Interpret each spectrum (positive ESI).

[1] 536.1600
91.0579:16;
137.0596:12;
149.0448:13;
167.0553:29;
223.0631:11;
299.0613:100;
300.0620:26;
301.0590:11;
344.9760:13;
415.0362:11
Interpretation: Reads as siloxane background ion. Estimated probability 0.95. Retention 237 s.

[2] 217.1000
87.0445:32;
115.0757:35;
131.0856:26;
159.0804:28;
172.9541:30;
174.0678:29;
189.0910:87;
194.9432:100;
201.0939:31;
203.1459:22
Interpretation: Fragments with one fitting formula: 115.0757 C6H11O2+, 87.0445 C4H7O2+. Retention 211 s.

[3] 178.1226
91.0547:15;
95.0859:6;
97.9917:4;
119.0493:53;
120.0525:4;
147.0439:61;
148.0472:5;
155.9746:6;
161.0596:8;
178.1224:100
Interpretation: The ion is C11H16NO+. Retention 246 s.

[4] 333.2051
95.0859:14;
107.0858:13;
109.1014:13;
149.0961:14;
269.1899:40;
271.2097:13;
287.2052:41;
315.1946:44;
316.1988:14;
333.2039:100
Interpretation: Precursor loses H2O to 315.1946, CH2O2 + H2O to 269.1899. Fragments with one fitting formula: 149.0961 C10H13O+, 109.1014 C8H13+, 107.0858 C8H11+, 95.0859 C7H11+. Retention 244 s.

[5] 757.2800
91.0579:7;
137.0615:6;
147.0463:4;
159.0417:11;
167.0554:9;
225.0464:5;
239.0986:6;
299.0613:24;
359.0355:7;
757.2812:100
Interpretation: C40H46NaO13+; most likely C40H46O13 as [M+Na]+. No structure assigned. Another ion of the same compound would help confirm this. Estimated probability 0.76. Retention 228 s.
Annotated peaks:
m/z 159.0417 C8H8NaO2+
m/z 167.0554 C5H11O6+
m/z 299.0613 C9H15O11+
m/z 757.2812 precursor

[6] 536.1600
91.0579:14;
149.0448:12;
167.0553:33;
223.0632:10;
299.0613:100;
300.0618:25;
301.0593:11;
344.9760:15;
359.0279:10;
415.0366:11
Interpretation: Reads as siloxane background ion. Estimated probability 0.95. Retention 231 s.

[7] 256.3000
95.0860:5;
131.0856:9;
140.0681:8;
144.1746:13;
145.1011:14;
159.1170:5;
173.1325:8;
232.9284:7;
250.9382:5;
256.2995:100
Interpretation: Best ion formula, uncertain: C17H38N+. Retention 230 s.

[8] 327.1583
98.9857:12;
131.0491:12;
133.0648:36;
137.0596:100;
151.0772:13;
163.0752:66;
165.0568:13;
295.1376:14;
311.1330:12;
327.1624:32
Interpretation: The ion is C20H23O4+. A better scan would help confirm this. Estimated probability 0.95. Retention 246 s.
Annotated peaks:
m/z 131.0491 C9H7O+
m/z 133.0648 C9H9O+
m/z 137.0596 C8H9O2+
m/z 163.0752 C10H11O2+
m/z 327.1624 precursor
Ranked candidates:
CC12CCCC3(C)C1=C(OC2=O)C(=O)c1cc(C(C)(C)O)ccc13 as [M+H]+: 0.29
Cc1c2c3c(cc(=O)c1C)CCC14C(=O)OC(CC1C)C(C2)C34O as [M+H]+: 0.06
CC1(C(=O)O)CCCC2(C)C1=C(O)C(=O)c1cc(C(C)(C)O)ccc12 as [M+H-H2O]+: 0.05
Cc1cc(=O)c(C)c2c3c1CC1C4CC(C)C(CC2)(C(=O)O4)C31O as [M+H]+: 0.04
none of these: 0.56

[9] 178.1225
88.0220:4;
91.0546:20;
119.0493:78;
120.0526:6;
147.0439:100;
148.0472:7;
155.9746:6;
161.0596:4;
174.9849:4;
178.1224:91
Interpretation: The ion is C11H16NO+. Retention 216 s.

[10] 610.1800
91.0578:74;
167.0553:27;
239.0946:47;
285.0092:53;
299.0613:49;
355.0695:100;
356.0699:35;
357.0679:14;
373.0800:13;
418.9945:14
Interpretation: Reads as siloxane background ion. Estimated probability 0.95. Retention 229 s.

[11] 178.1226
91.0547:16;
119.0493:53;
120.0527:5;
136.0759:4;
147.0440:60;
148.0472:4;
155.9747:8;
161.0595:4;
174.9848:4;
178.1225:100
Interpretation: The ion is C11H16NO+. Estimated probability 1.00. Retention 210 s.
Annotated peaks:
m/z 91.0547 C7H7+
m/z 119.0493 C8H7O+
m/z 136.0759 C8H10NO+
m/z 178.1225 precursor

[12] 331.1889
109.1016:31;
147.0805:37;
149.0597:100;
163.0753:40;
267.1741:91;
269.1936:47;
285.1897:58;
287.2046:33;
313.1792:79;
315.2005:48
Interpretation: Precursor loses H2O to 313.1792, CH2O2 + H2O to 267.1741. Formula candidates: C20H27O4+ 0.74. If C20H27O4+: main product ions: 313.1792 C20H25O3+, 267.1741 C19H23O+, 163.0753 C10H11O2+, 149.0597 C9H9O2+, 147.0805 C10H11O+, 109.1016 C8H13+. Retention 209 s.

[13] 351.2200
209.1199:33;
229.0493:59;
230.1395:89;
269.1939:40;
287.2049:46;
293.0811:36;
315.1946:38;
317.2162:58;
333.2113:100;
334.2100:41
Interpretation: Precursor loses H2O to 333.2113, CH2O2 + H2O to 287.2049. Retention 217 s.

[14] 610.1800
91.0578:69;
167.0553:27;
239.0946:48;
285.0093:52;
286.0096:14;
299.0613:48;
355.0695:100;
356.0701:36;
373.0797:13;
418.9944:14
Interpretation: Reads as siloxane background ion. Estimated probability 0.95. Retention 235 s.

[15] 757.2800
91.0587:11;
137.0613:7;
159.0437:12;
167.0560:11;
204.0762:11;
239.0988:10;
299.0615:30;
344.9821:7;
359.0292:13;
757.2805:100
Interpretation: Best ion formula, uncertain: C40H46NaO13+. Another ion of the same compound would help confirm this. Estimated probability 0.70. Retention 221 s.
Annotated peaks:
m/z 159.0437 C10H7O2+
m/z 167.0560 C5H11O6+
m/z 204.0762 C10H13NaO3+•
m/z 299.0615 C9H15O11+
m/z 757.2805 precursor

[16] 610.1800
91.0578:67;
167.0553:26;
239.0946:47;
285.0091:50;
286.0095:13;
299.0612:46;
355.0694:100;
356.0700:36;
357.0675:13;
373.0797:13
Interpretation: Reads as siloxane background ion. Estimated probability 0.95. Retention 217 s.

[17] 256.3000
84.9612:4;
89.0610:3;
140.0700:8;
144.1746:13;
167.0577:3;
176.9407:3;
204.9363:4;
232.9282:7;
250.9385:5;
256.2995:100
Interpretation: Best ion formula, uncertain: C17H38N+. A better scan would help confirm this. Retention 222 s.

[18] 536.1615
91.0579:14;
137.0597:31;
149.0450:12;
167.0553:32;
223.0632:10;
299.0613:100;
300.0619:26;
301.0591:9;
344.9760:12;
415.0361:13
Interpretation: Reads as siloxane background ion. Estimated probability 0.95. Retention 225 s.

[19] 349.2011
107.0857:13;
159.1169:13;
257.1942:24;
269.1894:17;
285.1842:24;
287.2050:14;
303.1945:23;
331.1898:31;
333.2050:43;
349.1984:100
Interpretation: Fragments with one fitting formula: 159.1169 C12H15+, 107.0857 C8H11+. Retention 217 s.

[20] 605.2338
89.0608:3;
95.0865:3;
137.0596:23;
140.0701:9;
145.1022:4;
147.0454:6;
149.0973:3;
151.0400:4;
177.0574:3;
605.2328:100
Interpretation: Not annotated. Retention 244 s.

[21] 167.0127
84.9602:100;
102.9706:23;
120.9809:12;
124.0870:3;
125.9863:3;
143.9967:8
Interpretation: Reads as inorganic or metal-containing ion. Estimated probability 0.80. Retention 242 s.

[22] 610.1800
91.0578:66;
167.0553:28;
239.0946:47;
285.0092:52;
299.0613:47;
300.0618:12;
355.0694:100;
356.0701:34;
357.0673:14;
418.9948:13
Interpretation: Reads as siloxane background ion. Estimated probability 0.95. Retention 211 s.

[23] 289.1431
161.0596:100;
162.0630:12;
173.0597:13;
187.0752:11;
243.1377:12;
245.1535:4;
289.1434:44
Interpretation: Tentatively CC1(C(=O)O)CCCC2(C)c3ccc(O)cc3C(=O)CC12 (C17H20O4, [M+H]+). Class: Prenol lipids. Estimated probability 0.64. Retention 226 s.
Annotated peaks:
m/z 161.0596 C10H9O2+
m/z 173.0597 C11H9O2+
m/z 187.0752 C12H11O2+
m/z 243.1377 C16H19O2+
m/z 289.1434 precursor
Ranked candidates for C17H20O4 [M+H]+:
CC1(C(=O)O)CCCC2(C)c3ccc(O)cc3C(=O)CC12: 0.64
CC1(C(=O)O)CCCC2(C)c3cc(O)ccc3C(=O)CC12 (in silico): 0.03
none of these: 0.33

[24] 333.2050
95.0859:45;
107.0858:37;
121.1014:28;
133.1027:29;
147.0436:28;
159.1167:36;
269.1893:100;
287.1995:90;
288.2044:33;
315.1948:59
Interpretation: Precursor loses H2O to 315.1948, CH2O2 to 287.1995, CH2O2 + H2O to 269.1893. Fragments with one fitting formula: 159.1167 C12H15+, 121.1014 C9H13+, 107.0858 C8H11+, 95.0859 C7H11+. Retention 221 s.

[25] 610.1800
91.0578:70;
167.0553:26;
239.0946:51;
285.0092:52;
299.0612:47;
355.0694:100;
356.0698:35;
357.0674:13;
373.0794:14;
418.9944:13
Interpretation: Reads as siloxane background ion. Estimated probability 0.95. Retention 223 s.

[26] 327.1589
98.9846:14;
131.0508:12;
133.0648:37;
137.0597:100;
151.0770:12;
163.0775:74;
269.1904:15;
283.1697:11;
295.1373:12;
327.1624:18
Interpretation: Best ion formula, uncertain: C20H23O4+. Another ion of the same compound would help confirm this. Retention 234 s.

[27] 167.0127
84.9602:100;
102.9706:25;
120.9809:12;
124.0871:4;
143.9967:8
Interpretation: Reads as inorganic or metal-containing ion. Estimated probability 0.80. Retention 234 s.

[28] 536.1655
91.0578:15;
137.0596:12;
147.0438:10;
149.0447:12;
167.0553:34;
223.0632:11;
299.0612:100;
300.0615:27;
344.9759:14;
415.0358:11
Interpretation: Reads as siloxane background ion. Estimated probability 0.95. Retention 243 s.

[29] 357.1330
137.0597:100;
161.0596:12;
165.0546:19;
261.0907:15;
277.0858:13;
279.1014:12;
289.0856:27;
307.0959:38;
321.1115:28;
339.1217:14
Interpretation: [M+H]+ of C20H20O6; a weak lead is Balanophonin, COc1cc(C2Oc3c(OC)cc(C=CC=O)cc3C2CO)ccc1O or something close to it. Estimated probability 0.51. Retention 208 s.
Annotated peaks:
m/z 137.0597 C8H9O2+
m/z 161.0596 C10H9O2+
m/z 165.0546 C9H9O3+
m/z 261.0907 C18H13O2+
m/z 277.0858 C18H13O3+
m/z 279.1014 C18H15O3+
m/z 289.0856 C19H13O3+
m/z 307.0959 C19H15O4+
m/z 321.1115 C20H17O4+
m/z 339.1217 C20H19O5+
Ranked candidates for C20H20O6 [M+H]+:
Balanophonin, COc1cc(C2Oc3c(OC)cc(C=CC=O)cc3C2CO)ccc1O: 0.43
COc1cc2c(cc1O)-c1c(OC)cc(C=CC=O)cc1C(CO)C2O: 0.04
none of these: 0.53

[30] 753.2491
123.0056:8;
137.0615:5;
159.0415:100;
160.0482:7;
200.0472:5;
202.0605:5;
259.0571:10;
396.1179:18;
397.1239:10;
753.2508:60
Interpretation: C40H42NaO13+; most likely C40H42O13 as [M+Na]+. No structure assigned. Another ion of the same compound would help confirm this. Estimated probability 0.87. Retention 245 s.
Annotated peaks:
m/z 123.0056 C4H4NaO3+
m/z 159.0415 C8H8NaO2+
m/z 259.0571 C12H12NaO5+
m/z 396.1179 C20H21NaO7+•
m/z 397.1239 C29H17O2+
m/z 753.2508 precursor

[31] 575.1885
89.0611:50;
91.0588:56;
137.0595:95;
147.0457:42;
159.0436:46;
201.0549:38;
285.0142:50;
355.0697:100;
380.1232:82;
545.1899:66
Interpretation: No annotation. Retention 218 s.

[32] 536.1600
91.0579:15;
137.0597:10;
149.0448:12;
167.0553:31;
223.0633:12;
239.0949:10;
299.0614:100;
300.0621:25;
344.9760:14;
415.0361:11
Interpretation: Reads as siloxane background ion. Estimated probability 0.95. Retention 213 s.

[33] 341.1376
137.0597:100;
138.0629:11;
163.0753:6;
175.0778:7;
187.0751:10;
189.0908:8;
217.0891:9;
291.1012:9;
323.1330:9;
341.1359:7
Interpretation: The ion is C20H21O5+. A better scan would help confirm this. Estimated probability 0.95. Retention 222 s.
Annotated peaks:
m/z 137.0597 C8H9O2+
m/z 163.0753 C10H11O2+
m/z 187.0751 C12H11O2+
m/z 189.0908 C12H13O2+
m/z 291.1012 C19H15O3+
m/z 341.1359 precursor

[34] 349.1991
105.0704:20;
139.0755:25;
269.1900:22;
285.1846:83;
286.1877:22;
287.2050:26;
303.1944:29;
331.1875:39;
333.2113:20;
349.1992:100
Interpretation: Precursor loses CH2O2 to 303.1944, CH2O2 + H2O to 285.1846. Fragments with one fitting formula: 105.0704 C8H9+. Retention 234 s.

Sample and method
Species named by the depositors: Homo sapiens
Mass spectrometer: Q Exactive
Preparation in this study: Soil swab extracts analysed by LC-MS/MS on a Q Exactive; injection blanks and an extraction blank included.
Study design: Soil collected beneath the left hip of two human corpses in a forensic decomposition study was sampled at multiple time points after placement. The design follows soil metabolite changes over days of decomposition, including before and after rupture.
Sample metadata: treatment: corpse decomposition; setting: pine forest; material: soil beneath corpse left hip; time: 2 days since placement; health: pre rupture
Title: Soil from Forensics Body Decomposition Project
Keywords: Corpse, Swab, Decomposition
Accession: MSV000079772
